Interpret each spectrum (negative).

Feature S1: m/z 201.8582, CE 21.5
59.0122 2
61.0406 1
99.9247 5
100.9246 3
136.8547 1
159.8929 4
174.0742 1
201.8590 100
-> Reads as inorganic or metal-containing ion. Confidence 0.80. The spectrum may be mixed. Elutes at 1.5 min.

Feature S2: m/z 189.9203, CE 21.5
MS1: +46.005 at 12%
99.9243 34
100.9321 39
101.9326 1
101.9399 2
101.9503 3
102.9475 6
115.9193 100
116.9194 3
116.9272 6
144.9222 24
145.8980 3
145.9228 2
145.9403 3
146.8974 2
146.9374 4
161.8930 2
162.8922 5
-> Reads as inorganic or metal-containing ion. Confidence 0.80. Elutes at 1.5 min.

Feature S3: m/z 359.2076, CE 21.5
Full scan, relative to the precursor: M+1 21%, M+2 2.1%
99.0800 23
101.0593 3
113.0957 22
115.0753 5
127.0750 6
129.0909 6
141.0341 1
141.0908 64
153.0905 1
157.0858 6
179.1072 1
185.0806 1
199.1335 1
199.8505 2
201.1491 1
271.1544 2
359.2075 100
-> Ion formula probably C18H31O7-. Elutes at 1.5 min.

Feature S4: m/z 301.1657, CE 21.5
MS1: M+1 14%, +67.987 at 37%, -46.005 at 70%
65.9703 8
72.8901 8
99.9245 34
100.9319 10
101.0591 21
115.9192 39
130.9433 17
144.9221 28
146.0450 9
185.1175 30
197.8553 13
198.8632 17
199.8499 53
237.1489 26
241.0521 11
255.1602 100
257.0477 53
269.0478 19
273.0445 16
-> Composition C15H25O6-; not identified further. Elutes at 1.5 min.

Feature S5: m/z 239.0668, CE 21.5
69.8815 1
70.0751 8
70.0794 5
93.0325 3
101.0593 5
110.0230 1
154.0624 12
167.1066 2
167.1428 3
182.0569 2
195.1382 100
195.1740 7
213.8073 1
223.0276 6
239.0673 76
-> Composition C10H11N2O5-; not identified further. A better scan would help confirm this. The spectrum may be mixed. Elutes at 1.5 min.

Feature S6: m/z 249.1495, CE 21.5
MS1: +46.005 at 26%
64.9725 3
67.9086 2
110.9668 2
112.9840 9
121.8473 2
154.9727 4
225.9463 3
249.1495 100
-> Ion formula probably C15H21O3-. A better scan would help confirm this. Elutes at 1.5 min.

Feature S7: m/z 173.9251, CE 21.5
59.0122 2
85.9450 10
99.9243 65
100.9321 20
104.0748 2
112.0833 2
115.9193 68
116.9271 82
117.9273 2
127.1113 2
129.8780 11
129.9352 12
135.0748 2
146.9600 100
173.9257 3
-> Reads as inorganic or metal-containing ion. Confidence 0.80. Elutes at 1.5 min.

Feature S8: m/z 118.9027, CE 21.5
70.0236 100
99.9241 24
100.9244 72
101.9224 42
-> Reads as inorganic or metal-containing ion. Confidence 0.80. The spectrum may be mixed. Elutes at 1.5 min.

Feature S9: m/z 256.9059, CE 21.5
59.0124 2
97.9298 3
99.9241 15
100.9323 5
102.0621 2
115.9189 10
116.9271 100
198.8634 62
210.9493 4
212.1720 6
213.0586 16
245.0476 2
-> Reads as inorganic or metal-containing ion. Confidence 0.80. The spectrum may be mixed. Elutes at 1.5 min.

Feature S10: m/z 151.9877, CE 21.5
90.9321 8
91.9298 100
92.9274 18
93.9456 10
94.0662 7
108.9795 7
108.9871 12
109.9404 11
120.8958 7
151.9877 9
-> Reads as inorganic or metal-containing ion. Confidence 0.80. Elutes at 1.5 min.

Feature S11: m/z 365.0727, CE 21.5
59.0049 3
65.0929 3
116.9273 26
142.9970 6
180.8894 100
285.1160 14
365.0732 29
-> Reads as inorganic or metal-containing ion. Confidence 0.80. Elutes at 1.5 min.

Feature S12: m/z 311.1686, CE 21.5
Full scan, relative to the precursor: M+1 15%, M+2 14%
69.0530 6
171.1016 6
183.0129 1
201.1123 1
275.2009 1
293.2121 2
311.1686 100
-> Ion formula probably C17H27O3S-. A better scan would help confirm this. Elutes at 1.5 min.

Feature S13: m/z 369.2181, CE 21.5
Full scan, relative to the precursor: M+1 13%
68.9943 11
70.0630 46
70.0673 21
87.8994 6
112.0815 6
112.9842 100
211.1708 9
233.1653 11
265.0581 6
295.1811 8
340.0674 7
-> Ion formula probably C22H29N2O3-. A better scan would help confirm this. Much of the strong signal is not assigned to this ion. Elutes at 1.6 min.

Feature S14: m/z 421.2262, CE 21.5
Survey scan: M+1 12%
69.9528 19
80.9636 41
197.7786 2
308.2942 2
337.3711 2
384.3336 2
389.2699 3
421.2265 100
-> Composition C20H37O7S-; not identified further. A better scan would help confirm this. Elutes at 1.6 min.

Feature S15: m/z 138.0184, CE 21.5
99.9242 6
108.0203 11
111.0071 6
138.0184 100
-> Reads as inorganic or metal-containing ion. A better scan would help confirm this. Confidence 0.78. Elutes at 1.6 min.

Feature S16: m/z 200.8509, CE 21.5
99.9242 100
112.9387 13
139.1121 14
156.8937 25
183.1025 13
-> Reads as inorganic or metal-containing ion. A better scan would help confirm this. Confidence 0.78. The spectrum may be mixed. Elutes at 1.6 min.

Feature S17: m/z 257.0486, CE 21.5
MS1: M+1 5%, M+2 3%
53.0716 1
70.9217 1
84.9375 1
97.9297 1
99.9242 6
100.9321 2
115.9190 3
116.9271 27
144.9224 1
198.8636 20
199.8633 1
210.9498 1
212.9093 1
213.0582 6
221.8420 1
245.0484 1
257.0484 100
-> Reads as inorganic or metal-containing ion. Confidence 0.80. Elutes at 1.6 min.

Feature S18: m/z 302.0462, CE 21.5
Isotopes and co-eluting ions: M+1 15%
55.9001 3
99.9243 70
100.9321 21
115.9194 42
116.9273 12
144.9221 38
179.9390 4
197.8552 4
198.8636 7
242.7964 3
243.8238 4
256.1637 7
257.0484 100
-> Reads as inorganic or metal-containing ion. Confidence 0.80. Elutes at 1.6 min.

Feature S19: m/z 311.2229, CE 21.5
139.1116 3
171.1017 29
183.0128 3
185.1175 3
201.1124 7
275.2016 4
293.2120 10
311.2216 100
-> C18H31O4-; most likely C18H32O4 as [M-H]-. No structure assigned. Confidence 0.98. The spectrum may be mixed. Elutes at 1.6 min.
Chance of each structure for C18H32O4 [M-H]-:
  CCCCCC1OC1CC1OC1CCCCCCCC(=O)O: 18%
  other: 82%
Peaks:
  m/z 171.1017 C9H15O3-
  m/z 185.1175 C10H17O3-
  m/z 201.1124 C10H17O4-
  m/z 275.2016 C18H27O2- (loss of 2 H2O)
  m/z 293.2120 C18H29O3- (loss of H2O)
  m/z 311.2216 precursor

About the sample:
Sample origin: Solanum lycopersicum
Instrument: Thermo Q Exactive Plus Orbitrap
Study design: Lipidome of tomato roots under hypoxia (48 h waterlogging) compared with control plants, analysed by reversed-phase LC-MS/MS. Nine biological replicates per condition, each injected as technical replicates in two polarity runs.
Sample metadata: treatment: hypoxia (48 h waterlogging); strain: Moneymaker; extract: isopropanol/chloroform/methanol lipid extraction; method: C30 reversed phase, negative mode; material: roots
Project: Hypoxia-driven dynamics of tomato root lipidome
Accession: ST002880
